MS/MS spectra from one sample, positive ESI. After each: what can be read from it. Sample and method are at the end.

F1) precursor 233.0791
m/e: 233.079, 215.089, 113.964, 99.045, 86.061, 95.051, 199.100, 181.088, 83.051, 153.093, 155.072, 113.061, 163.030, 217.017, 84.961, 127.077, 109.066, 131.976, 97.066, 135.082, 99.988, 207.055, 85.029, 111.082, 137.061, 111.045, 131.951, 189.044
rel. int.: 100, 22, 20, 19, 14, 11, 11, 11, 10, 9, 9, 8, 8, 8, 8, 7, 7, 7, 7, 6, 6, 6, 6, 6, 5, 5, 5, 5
Ion formula probably C11H14NaO4+. The call may need more than this one scan. Elutes at 0.6 min.

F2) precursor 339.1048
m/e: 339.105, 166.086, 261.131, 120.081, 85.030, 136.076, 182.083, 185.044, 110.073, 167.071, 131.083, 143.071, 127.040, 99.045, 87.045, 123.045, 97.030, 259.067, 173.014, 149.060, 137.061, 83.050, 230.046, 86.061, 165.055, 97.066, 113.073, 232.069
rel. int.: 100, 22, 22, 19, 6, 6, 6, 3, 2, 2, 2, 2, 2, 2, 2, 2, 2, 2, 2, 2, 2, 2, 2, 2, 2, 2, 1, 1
Small ions: 136.076 C8H10NO+, 120.081 C8H10N+. Commonly read as 136.076 (tyrosine immonium), 120.081 (phenylalanine immonium), though other structures fit. No confident formula. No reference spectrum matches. Elutes at 0.6 min.

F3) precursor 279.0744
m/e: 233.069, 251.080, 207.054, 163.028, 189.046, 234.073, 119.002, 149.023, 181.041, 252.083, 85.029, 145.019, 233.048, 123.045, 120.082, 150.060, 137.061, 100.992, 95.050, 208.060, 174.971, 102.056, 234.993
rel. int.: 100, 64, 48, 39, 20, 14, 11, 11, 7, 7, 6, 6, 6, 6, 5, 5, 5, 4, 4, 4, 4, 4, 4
Likely metal adduct ion. Elutes at 0.6 min.

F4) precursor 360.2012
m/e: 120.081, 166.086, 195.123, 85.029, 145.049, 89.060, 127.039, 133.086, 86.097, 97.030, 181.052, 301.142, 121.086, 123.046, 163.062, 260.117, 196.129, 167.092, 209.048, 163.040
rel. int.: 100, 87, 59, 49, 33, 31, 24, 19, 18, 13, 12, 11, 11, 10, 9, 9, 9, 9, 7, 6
Ion formula probably C17H30NO7+. This scan alone may not settle the call. Elutes at 0.6 min.
Fragment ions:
  195.123 = C8H19O5+ loss of C9H11NO2
  181.052 = C12H7NO+•
  166.086 = C9H12NO2+ loss of C8H18O5
  163.040 = C9H7O3+ loss of C8H23NO4
  145.049 = C6H9O4+
  133.086 = C6H13O3+
  127.039 = C6H7O3+
  89.060 = C4H9O2+
  85.029 = C4H5O2+

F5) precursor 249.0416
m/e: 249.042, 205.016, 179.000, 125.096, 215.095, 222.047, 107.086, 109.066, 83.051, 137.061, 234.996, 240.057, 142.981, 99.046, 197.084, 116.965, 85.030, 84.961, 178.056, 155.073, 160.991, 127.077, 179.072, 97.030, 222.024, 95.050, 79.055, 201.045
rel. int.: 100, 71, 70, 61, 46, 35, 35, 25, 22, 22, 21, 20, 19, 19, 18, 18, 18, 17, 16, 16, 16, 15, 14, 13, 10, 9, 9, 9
Small ions: 107.086 C8H11+. No confident formula. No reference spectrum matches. Elutes at 0.6 min.

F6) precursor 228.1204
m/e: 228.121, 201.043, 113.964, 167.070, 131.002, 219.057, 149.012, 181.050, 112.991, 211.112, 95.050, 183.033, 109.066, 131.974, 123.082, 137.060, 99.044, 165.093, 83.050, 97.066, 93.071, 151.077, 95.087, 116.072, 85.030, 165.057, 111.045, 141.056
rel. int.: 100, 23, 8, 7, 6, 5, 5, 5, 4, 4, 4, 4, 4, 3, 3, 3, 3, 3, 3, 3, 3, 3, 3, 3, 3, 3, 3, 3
Ion formula C9H19NNaO4+; adduct and structure open. This ion alone may not settle the call. Elutes at 0.6 min.

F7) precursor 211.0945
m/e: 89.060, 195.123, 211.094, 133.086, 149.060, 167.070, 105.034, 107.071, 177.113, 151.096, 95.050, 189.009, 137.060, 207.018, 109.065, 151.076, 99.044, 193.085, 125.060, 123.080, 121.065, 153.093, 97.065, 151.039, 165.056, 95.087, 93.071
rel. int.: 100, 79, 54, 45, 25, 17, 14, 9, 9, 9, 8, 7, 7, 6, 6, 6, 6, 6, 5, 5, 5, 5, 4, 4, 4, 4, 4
Ion formula probably C9H16NaO4+. This scan alone may not settle the call. Elutes at 0.6 min.
Fragment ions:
  211.094 = C9H16NaO4+ precursor
  193.085 = C9H14NaO3+ loss of H2O
  151.096 = C6H15O4+ loss of C3HNa
  151.076 = C9H11O2+ loss of H5NaO2
  137.060 = C8H9O2+ loss of CH7NaO2
  133.086 = C6H13O3+ loss of C3H3NaO
  125.060 = C7H9O2+ loss of C2H7NaO2
  121.065 = C8H9O+ loss of CH7NaO3
  109.065 = C7H9O+ loss of C2H7NaO3
  107.071 = C4H11O3+ loss of C5H5NaO
  105.034 = C7H5O+ loss of C2H11NaO3
  99.044 = C5H7O2+ loss of C4H9NaO2
  97.065 = C6H9O+ loss of C3H7NaO3
  95.050 = C6H7O+ loss of C3H9NaO3
  89.060 = C4H9O2+ loss of C5H7NaO2

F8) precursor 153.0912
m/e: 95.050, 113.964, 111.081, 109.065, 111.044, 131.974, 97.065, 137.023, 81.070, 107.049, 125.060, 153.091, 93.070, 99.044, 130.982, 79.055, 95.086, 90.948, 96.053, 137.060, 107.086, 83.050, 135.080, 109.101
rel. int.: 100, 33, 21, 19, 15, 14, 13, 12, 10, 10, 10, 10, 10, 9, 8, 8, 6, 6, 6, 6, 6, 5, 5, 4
Ion C9H13O2+, likely [M+H]+ of C9H12O2; structure open. Elutes at 0.7 min.
Fragment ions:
  153.091 = C9H13O2+ precursor
  137.060 = C8H9O2+ loss of CH4
  125.060 = C7H9O2+ loss of C2H4
  111.081 = C7H11O+ loss of C2H2O
  111.044 = C6H7O2+ loss of C3H6
  109.101 = C8H13+ loss of CO2
  109.065 = C7H9O+ loss of C2H4O
  107.086 = C8H11+ loss of CH2O2
  107.049 = C7H7O+ loss of C2H6O
  99.044 = C5H7O2+ loss of C4H6
  97.065 = C6H9O+ loss of C3H4O
  95.086 = C7H11+ loss of C2H2O2
  95.050 = C6H7O+ loss of C3H6O
  93.070 = C7H9+ loss of C2H4O2
  83.050 = C5H7O+ loss of C4H6O
  81.070 = C6H9+ loss of C3H4O2
  79.055 = C6H7+ loss of C3H6O2

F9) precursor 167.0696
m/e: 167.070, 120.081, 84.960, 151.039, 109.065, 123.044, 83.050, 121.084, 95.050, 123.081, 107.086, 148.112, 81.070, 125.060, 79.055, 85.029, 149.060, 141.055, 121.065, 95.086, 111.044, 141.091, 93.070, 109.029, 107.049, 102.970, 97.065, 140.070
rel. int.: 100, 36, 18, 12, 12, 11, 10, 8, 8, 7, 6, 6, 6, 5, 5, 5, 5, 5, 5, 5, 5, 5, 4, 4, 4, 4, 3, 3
Precursor loses H2O to 149.060, C2H2O to 125.060, CH2O2 to 121.065, C3H2O3 to 81.070. Small ions: 141.055 C7H9O3+, 125.060 C7H9O2+, 123.044 C7H7O2+, 121.065 C8H9O+, 111.044 C6H7O2+, 109.065 C7H9O+, 109.029 C6H5O2+, 107.086 C8H11+, 107.049 C7H7O+, 97.065 C6H9O+, 95.086 C7H11+, 95.050 C6H7O+, 93.070 C7H9+, 85.029 C4H5O2+, 83.050 C5H7O+, 81.070 C6H9+, 79.055 C6H7+. No confident formula. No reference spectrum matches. Elutes at 0.7 min.

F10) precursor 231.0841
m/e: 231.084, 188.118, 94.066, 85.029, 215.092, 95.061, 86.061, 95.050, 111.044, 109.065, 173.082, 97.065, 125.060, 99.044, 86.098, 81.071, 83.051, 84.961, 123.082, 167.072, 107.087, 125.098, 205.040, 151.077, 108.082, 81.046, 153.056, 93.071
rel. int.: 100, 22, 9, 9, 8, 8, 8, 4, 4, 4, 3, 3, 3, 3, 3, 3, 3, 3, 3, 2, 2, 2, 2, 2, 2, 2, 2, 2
Small ions: 95.061 C5H7N2+, 95.050 C6H7O+, 94.066 C6H8N+, 86.061 C4H8NO+. No confident formula. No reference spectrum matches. Elutes at 0.7 min.

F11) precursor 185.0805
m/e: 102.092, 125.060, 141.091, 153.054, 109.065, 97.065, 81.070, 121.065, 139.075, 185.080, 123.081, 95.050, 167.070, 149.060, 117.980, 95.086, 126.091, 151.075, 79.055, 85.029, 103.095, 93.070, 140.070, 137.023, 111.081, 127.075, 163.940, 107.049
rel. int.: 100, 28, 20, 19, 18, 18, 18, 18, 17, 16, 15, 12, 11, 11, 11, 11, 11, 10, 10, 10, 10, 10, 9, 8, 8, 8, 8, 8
Ion C9H13O4+, likely [M+H]+ of C9H12O4; structure open. Elutes at 0.7 min.
Fragment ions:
  185.080 = C9H13O4+ precursor
  167.070 = C9H11O3+ loss of H2O
  153.054 = C8H9O3+ loss of CH4O
  149.060 = C9H9O2+ loss of 2 H2O
  141.091 = C8H13O2+ loss of CO2
  139.075 = C8H11O2+ loss of CH2O2
  137.023 = C7H5O3+ loss of C2H8O
  127.075 = C7H11O2+ loss of C2H2O2
  125.060 = C7H9O2+ loss of C2H4O2
  121.065 = C8H9O+ loss of CH2O2 + H2O
  111.081 = C7H11O+ loss of C2H2O3
  109.065 = C7H9O+ loss of C2H4O3
  107.049 = C7H7O+ loss of C2H6O3
  97.065 = C6H9O+ loss of C3H4O3
  95.086 = C7H11+ loss of C2H2O4
  95.050 = C6H7O+ loss of C3H6O3
  93.070 = C7H9+ loss of C2H4O4
  85.029 = C4H5O2+ loss of C5H8O2
  81.070 = C6H9+ loss of C3H4O4
  79.055 = C6H7+ loss of C3H6O4

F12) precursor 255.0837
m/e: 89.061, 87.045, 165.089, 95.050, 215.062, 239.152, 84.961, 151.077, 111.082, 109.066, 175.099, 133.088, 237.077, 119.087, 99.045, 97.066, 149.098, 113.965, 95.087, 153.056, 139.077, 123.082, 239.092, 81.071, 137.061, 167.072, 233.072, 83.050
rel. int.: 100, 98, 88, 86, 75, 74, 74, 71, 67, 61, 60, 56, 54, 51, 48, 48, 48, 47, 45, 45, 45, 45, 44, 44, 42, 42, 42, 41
Small ions: 95.050 C6H7O+, 87.045 C4H7O2+. No confident formula. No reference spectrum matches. Elutes at 0.7 min.

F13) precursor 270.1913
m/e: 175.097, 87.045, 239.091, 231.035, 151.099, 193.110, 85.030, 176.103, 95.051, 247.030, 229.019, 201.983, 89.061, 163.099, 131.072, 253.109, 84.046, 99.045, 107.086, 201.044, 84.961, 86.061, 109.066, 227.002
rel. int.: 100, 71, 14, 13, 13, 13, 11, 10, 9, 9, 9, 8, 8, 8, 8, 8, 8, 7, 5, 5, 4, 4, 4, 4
Ion C11H28NO6+, likely [M+NH4]+ of C11H24O6; structure open. This scan alone may not settle the call. Elutes at 0.7 min.
Fragment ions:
  175.097 = C8H15O4+ loss of C3H13NO2
  151.099 = C9H13NO+•
  107.086 = C8H11+ loss of C3H17NO6
  87.045 = C4H7O2+ loss of C7H21NO4

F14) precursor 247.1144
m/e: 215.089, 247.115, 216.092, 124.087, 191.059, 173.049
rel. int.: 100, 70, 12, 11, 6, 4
Ion formula probably C9H20NaO6+. This scan alone may not settle the call. Elutes at 0.7 min.
Fragment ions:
  247.115 = C9H20NaO6+ precursor
  215.089 = C8H16NaO5+ loss of CH4O

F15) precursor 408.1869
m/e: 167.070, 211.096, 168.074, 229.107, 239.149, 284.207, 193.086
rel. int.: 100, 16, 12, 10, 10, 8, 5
[M+NH4]+ of C17H26O10; a weak lead is COc1cc(CC(O)CO)cc(OC)c1OC1OC(CO)C(O)C(O)C1O or something close to it. Elutes at 0.7 min.
Fragment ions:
  239.149 = C10H23O6+ loss of C7H7NO4
  229.107 = C11H17O5+ loss of C6H13NO5
  211.096 = C11H15O4+ loss of C6H15NO6
  193.086 = C11H13O3+
  167.070 = C9H11O3+
Structure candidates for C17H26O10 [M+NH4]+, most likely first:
  COc1cc(CC(O)CO)cc(OC)c1OC1OC(CO)C(O)C(O)C1O (0.53)
  Todatriol glucoside, COc1cc(CC(O)COC2OC(CO)C(O)C(O)C2O)cc(O)c1OC (0.10)
  COc1cc(CC(O)COC2OC(CO)C(O)C(O)C2O)cc(OC)c1O (0.06)
  not listed (0.31)

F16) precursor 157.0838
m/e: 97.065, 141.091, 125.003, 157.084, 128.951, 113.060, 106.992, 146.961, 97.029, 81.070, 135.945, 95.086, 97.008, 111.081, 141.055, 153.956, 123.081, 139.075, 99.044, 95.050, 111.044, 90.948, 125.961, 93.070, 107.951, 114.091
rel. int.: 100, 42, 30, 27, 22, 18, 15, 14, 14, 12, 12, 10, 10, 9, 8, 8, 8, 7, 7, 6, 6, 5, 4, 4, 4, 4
Ion formula probably C6H14NaO3+. The call may need more than this one scan. Some main peaks are unassigned, so the spectrum may be mixed. Elutes at 0.8 min.

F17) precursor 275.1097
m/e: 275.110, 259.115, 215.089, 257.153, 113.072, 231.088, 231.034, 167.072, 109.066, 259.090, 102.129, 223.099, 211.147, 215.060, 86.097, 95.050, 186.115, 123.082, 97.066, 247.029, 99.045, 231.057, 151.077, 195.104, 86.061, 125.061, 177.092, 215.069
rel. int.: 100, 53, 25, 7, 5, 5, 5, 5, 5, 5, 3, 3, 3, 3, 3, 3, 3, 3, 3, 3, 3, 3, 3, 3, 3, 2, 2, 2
Ion formula probably C10H20NaO7+. This scan alone may not settle the call. Elutes at 0.8 min.

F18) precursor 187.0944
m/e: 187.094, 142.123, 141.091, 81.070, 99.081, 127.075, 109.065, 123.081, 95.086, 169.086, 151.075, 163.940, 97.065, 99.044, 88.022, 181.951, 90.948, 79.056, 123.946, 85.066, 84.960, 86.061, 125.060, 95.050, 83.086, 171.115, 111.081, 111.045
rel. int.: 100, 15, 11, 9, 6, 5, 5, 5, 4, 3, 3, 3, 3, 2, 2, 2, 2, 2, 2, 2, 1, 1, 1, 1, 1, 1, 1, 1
Small ions: 111.045 C6H7O2+. No confident formula. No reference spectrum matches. Elutes at 0.8 min.

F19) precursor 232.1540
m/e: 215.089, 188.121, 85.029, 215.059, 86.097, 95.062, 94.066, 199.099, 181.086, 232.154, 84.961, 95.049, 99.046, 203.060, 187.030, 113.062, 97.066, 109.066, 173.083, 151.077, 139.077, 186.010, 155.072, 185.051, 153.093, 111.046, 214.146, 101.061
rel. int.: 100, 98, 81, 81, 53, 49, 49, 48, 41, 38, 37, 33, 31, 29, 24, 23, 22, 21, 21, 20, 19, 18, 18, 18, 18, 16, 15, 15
Ion formula probably C11H22NO4+. Some main peaks are unassigned, so the spectrum may be mixed. Elutes at 0.8 min.

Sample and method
Listed for the study as a whole: Homo sapiens, environmental samples
Instrument: Orbitrap (Q-Exactive)
Preparation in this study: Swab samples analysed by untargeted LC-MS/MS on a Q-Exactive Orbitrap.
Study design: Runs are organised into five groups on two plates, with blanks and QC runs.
Material: swab
